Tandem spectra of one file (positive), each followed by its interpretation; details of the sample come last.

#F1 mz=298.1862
[85.029 / 47 <C4H5O2+>; 87.045 / 245; 89.060 / 513 <C4H9O2+>; 93.071 / 47; 95.050 / 54; 95.087 / 47 <C7H11+>; 99.045 / 57 <C5H7O2+>; 103.039 / 561 <C4H7O3+>; 114.092 / 194; 121.066 / 49; 121.086 / 197 <C5H13O3+>; 131.071 / 265 <C6H11O3+>; 133.086 / 587; 147.067 / 153; 203.026 / 192; 207.122 / 429 <C9H19O5+>; 221.036 / 133; 235.118 / 279 <C10H19O6+>; 239.092 / 48; 239.128 / 147; 239.152 / 110; 241.109 / 118; 253.128 / 999 <C10H21O7+>; 254.134 / 100; 277.062 / 102; 281.108 / 62; 281.139 / 57; 298.190 / 57]
Ion formula probably C12H28NO7+. Confidence 0.59. It comes off at 1.0 min.

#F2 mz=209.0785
[81.071 / 258 <C6H9+>; 84.016 / 216; 89.060 / 973 <C4H9O2+>; 93.071 / 269; 95.050 / 320 <C6H7O+>; 95.086 / 327 <C7H11+>; 99.045 / 438 <C5H7O2+>; 105.034 / 354 <C7H5O+>; 105.070 / 261 <C8H9+>; 107.086 / 278 <C8H11+>; 109.065 / 381 <C7H9O+>; 109.102 / 394; 111.082 / 229; 121.065 / 473 <C8H9O+>; 123.044 / 257 <C7H7O2+>; 123.081 / 426; 133.086 / 265; 133.101 / 253; 135.080 / 266; 136.076 / 321; 148.112 / 365; 149.060 / 873 <C9H9O2+>; 149.096 / 262; 151.075 / 389 <C9H11O2+>; 151.114 / 285; 164.073 / 229; 193.085 / 228; 209.079 / 999 <C9H14NaO4+ precursor>]
C9H14NaO4+; most likely C9H14O4 as [M+Na]+. No structure assigned. This scan alone may not settle the call. Confidence 0.72. It comes off at 1.1 min.

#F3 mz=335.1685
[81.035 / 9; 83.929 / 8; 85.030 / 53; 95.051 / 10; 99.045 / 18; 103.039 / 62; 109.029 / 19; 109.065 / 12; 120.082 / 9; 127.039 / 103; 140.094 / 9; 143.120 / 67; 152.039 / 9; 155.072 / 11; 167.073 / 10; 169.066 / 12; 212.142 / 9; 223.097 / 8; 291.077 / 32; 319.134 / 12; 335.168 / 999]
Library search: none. Formula: undetermined. Low-mass fragments fit 140.094 C5H10N5+, 127.039 C6H7O3+, 109.065 C7H9O+, 103.039 C4H7O3+. It comes off at 1.2 min.

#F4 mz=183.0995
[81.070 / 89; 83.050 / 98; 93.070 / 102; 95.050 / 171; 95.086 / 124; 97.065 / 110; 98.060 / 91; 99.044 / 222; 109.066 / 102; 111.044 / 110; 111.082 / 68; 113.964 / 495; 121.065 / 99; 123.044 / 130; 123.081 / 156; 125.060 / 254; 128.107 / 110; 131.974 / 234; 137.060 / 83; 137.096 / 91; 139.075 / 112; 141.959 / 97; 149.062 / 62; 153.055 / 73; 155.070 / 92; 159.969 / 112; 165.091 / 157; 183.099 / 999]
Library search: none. Formula: undetermined. Low-mass fragments fit 153.055 C8H9O3+, 125.060 C7H9O2+, 123.044 C7H7O2+, 111.044 C6H7O2+. It comes off at 1.1 min.

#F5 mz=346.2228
[81.071 / 67; 85.030 / 57; 102.092 / 999 <C5H12NO+>; 103.096 / 57; 123.117 / 197 <C9H15+>; 144.067 / 65; 145.050 / 102 <C6H9O4+>; 151.075 / 459 <C9H11O2+>; 189.090 / 72 <C12H13O2+>; 203.025 / 54; 346.222 / 652 <C17H32NO6+ precursor>]
C17H32NO6+; most likely C17H31NO6 as [M+H]+. No structure assigned. This scan alone may not settle the call. Confidence 0.89. It comes off at 1.0 min.
Chance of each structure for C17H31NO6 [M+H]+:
- CC1(C)CC(OC(=O)CCC(=O)OCCO)CC(C)(C)N1CCO (in silico): 13%
- CC1(C)CC(OCCOC(=O)CCC(=O)O)CC(C)(C)N1CCO (in silico): 4%
- not listed: 83%

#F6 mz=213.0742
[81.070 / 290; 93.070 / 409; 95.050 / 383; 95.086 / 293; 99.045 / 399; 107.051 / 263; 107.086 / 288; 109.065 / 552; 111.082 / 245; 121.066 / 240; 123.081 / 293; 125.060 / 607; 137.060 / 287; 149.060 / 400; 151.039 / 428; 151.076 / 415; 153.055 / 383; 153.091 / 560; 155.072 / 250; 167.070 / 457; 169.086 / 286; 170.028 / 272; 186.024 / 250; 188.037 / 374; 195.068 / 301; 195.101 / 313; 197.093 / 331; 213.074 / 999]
Ion formula probably C8H14NaO5+. The call may need more than this one scan. It comes off at 1.1 min.

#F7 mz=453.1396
[85.030 / 87; 123.044 / 572 <C7H7O2+>; 139.039 / 999 <C7H7O3+>; 140.042 / 152; 147.046 / 145; 165.057 / 229; 207.067 / 45; 291.086 / 263; 292.093 / 64; 341.012 / 104]
C21H25O11+; most likely C21H24O11 as [M+H]+. No structure assigned. This scan alone may not settle the call. Confidence 0.74. It comes off at 1.1 min.
Chance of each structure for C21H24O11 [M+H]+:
- Catechin 7-O-glucopyranoside, OCC1OC(Oc2cc(O)c3c(c2)OC(c2ccc(O)c(O)c2)C(O)C3)C(O)C(O)C1O: 14%
- Catechin-5-O-glucoside, OCC1OC(Oc2cc(O)cc3c2CC(O)C(c2ccc(O)c(O)c2)O3)C(O)C(O)C1O: 9%
- Catechin 3-O-glucose, OCC1OC(OC2Cc3c(O)cc(O)cc3OC2c2ccc(O)c(O)c2)C(O)C(O)C1O: 5%
- Catechin 3'-glucoside, OCC1OC(Oc2cc(C3Oc4cc(O)cc(O)c4CC3O)ccc2O)C(O)C(O)C1O: 3%
- Catechin 4'-O-glucopyranoside, OCC1OC(Oc2ccc(C3Oc4cc(O)cc(O)c4CC3O)cc2O)C(O)C(O)C1O: 3%
- not listed: 66%

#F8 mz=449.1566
[84.045 / 203 <C4H6NO+>; 101.073 / 41; 123.046 / 153; 130.050 / 583 <C5H8NO3+>; 131.055 / 53; 139.040 / 46 <C7H7O3+>; 140.070 / 130; 147.076 / 999 <C5H11N2O3+>; 151.039 / 423 <C8H7O3+>; 163.041 / 43; 165.056 / 47; 303.086 / 970 <C16H15O6+>; 304.095 / 150 <C16H16O6+•>]
C21H25N2O9+; most likely C21H24N2O9 as [M+H]+. No structure assigned. Confidence 0.88. It comes off at 1.2 min.
Chance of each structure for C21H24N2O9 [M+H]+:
- NC(=O)CCC(NCc1c(O)cc(O)c2c1OC(c1ccc(O)c(O)c1)C(O)C2)C(=O)O (in silico): 15%
- not listed: 85%

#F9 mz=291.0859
[95.050 / 45; 123.044 / 603 <C7H7O2+>; 124.049 / 51; 136.077 / 46; 139.039 / 999 <C7H7O3+>; 140.044 / 72; 147.044 / 198 <C9H7O2+>; 151.040 / 41; 161.062 / 69; 163.056 / 43; 165.055 / 213 <C9H9O3+>; 173.120 / 59; 186.112 / 587; 187.118 / 77; 207.068 / 97; 235.042 / 46; 263.071 / 84; 291.084 / 195 <C15H15O6+ precursor>]
C15H15O6+; most likely C15H14O6 as [M+H]+. No structure assigned. This scan alone may not settle the call. Confidence 0.81. It comes off at 1.0 min.
Chance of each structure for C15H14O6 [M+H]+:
- epicatechin, Oc1cc(O)c2c(c1)OC(c1ccc(O)c(O)c1)C(O)C2: 27%
- 3`,4,4`,5,7-Pentahydroxyflavan, Oc1cc(O)c2c(c1)OC(c1ccc(O)c(O)c1)CC2O: 4%
- 2-(2,3-dihydroxyphenyl)-3,4-dihydro-2H-chromene-3,5,7-triol, Oc1cc(O)c2c(c1)OC(c1cccc(O)c1O)C(O)C2: 3%
- not listed: 66%

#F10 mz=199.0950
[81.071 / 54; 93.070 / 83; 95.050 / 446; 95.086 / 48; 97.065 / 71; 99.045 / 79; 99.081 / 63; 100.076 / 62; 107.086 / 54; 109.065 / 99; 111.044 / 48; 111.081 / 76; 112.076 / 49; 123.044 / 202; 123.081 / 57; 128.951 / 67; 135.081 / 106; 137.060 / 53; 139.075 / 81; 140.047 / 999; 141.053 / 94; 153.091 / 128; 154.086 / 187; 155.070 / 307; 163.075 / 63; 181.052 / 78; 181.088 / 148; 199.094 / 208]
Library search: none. Formula: undetermined. Losses from the precursor: CH2O2 to 153.091. Low-mass fragments fit 155.070 C8H11O3+, 137.060 C8H9O2+, 123.044 C7H7O2+, 111.081 C7H11O+, 109.065 C7H9O+, 107.086 C8H11+, 99.081 C6H11O+, 97.065 C6H9O+, 95.050 C6H7O+. It comes off at 1.1 min.

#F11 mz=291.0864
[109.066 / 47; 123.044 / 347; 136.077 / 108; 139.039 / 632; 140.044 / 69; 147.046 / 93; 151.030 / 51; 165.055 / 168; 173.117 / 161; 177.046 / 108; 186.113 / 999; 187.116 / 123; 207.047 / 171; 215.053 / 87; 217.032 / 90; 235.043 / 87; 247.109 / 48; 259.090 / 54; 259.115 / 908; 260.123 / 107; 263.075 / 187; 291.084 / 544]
Probably not a sample metabolite as such: calcium adduct ion, CaC13H19N2OS+. Confidence 0.52. It comes off at 1.1 min.

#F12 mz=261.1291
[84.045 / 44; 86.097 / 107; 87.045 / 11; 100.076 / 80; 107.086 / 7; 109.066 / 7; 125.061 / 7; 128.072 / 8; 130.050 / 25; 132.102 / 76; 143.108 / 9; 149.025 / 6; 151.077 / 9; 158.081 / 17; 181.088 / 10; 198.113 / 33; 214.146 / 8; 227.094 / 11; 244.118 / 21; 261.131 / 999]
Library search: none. Formula: undetermined. Low-mass fragments fit 109.066 C7H9O+, 100.076 C5H10NO+, 86.097 C5H12N+, 84.045 C4H6NO+. Often a marker: 86.097 (leucine or isoleucine immonium), 84.045 (glutamate or glutamine fragment); isomers are possible. It comes off at 1.2 min.

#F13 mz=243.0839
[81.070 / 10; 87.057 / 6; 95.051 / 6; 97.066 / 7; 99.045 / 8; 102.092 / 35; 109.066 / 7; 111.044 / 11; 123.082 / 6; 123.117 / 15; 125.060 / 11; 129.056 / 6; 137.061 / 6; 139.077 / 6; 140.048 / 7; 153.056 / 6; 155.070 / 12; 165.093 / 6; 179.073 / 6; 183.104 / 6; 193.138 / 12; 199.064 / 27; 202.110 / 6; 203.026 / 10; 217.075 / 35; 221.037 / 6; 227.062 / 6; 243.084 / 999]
The ion is C9H16NaO6+. Another ion of the same compound would help confirm this. It comes off at 1.0 min.

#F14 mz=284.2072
[87.045 / 168 <C4H7O2+>; 89.060 / 614 <C4H9O2+>; 95.051 / 45; 99.044 / 89 <C5H7O2+>; 103.039 / 180 <C4H7O3+>; 103.077 / 50; 125.061 / 43; 133.086 / 534; 134.091 / 51; 151.099 / 49; 177.113 / 78; 195.126 / 43; 221.105 / 79; 239.126 / 43; 239.149 / 999 <C10H23O6+>; 240.152 / 151; 268.122 / 76]
Tentatively 3,6,9,12,15-Pentaoxaheptadecan-1-ol, CCOCCOCCOCCOCCOCCO (C12H26O6, [M+NH4]+). Confidence 0.52. It comes off at 1.2 min.
Chance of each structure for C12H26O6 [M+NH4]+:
- 3,6,9,12,15-Pentaoxaheptadecan-1-ol, CCOCCOCCOCCOCCOCCO: 52%
- not listed: 48%

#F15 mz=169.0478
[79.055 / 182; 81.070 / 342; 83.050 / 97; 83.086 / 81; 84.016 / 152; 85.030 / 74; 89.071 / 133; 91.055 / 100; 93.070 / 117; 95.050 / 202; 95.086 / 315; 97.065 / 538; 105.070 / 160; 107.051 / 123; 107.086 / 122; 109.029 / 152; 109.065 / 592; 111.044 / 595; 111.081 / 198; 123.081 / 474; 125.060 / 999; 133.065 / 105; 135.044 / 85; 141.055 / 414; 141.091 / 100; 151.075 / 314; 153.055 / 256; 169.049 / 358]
Ion formula probably C6H10NaO4+. The call may need more than this one scan. It comes off at 1.0 min.

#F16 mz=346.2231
[81.070 / 63 <C6H9+>; 85.029 / 55 <C4H5O2+>; 102.092 / 999 <C5H12NO+>; 103.095 / 61; 123.117 / 194 <C9H15+>; 128.108 / 45; 145.050 / 58 <C6H9O4+>; 151.075 / 440 <C9H11O2+>; 346.222 / 528 <C17H32NO6+ precursor>]
C17H32NO6+; most likely C17H31NO6 as [M+H]+. No structure assigned. This scan alone may not settle the call. Confidence 0.86. It comes off at 1.1 min.
Chance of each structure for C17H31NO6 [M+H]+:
- CC1(C)CC(OC(=O)CCC(=O)OCCO)CC(C)(C)N1CCO (in silico): 13%
- CC1(C)CC(OCCOC(=O)CCC(=O)O)CC(C)(C)N1CCO (in silico): 4%
- not listed: 83%

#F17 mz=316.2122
[85.066 / 66; 86.098 / 56; 87.045 / 114 <C4H7O2+>; 99.045 / 83; 102.093 / 62; 114.093 / 62; 115.040 / 29 <C5H7O3+>; 116.072 / 55; 149.060 / 95 <C9H9O2+>; 150.065 / 69; 159.065 / 181 <C7H11O4+>; 175.007 / 65; 176.092 / 206 <C7H14NO4+>; 216.123 / 719 <C10H18NO4+>; 217.126 / 92; 218.998 / 123; 257.015 / 66; 275.026 / 97; 293.036 / 75; 316.211 / 999 <C16H30NO5+ precursor>]
C16H30NO5+; most likely C16H29NO5 as [M+H]+. No structure assigned. This scan alone may not settle the call. Confidence 0.80. It comes off at 1.0 min.
Chance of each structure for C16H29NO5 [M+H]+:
- COC(=O)CCC(=O)OCCN1C(C)(C)CC(O)CC1(C)C: 35%
- C=C(CC(=O)OC)OOCCN1C(C)(C)CC(O)CC1(C)C: 4%
- not listed: 61%

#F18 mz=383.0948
[114.092 / 18; 140.070 / 36; 185.042 / 188 <C6H10NaO5+>; 186.048 / 8; 221.042 / 128 <C9H10NaO5+>; 222.047 / 12; 296.119 / 8; 305.161 / 10; 383.094 / 999 <C15H20NaO10+ precursor>]
[M+Na]+ of C15H20O10; probably COc1cc(C(=O)OC2OC(CO)C(O)C(O)C2O)cc(O)c1OC or a near isomer. Confidence 0.82. It comes off at 1.1 min.
Chance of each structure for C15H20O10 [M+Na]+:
- Benzoic acid + 1O, 2MeO, O-Hex, COc1cc(C(=O)OC2OC(CO)C(O)C(O)C2O)cc(OC)c1O: 11%
- Glucosyringic acid, COc1cc(C(=O)O)cc(OC)c1OC1OC(CO)C(O)C(O)C1O: 10%
- COc1cc(C(=O)OC2OC(CO)C(O)C(O)C2O)cc(O)c1OC: 6%
- not listed: 73%

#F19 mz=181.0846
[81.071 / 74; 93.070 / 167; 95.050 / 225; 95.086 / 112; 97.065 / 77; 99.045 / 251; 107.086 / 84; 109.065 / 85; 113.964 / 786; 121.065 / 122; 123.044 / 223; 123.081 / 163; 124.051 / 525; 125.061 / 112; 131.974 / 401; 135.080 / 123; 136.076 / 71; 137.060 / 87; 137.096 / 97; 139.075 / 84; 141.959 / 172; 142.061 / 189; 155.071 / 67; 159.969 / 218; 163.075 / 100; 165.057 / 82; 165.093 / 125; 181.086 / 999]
C10H13O3+; most likely C10H12O3 as [M+H]+. No structure assigned. It comes off at 1.1 min.

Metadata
Source given for the study: environmental samples
Instrument: Q Exactive
Preparation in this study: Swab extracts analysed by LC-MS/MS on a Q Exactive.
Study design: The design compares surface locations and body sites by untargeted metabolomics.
Run details: area: top; material: car surface swab
Title: MS Human habitat Group 3
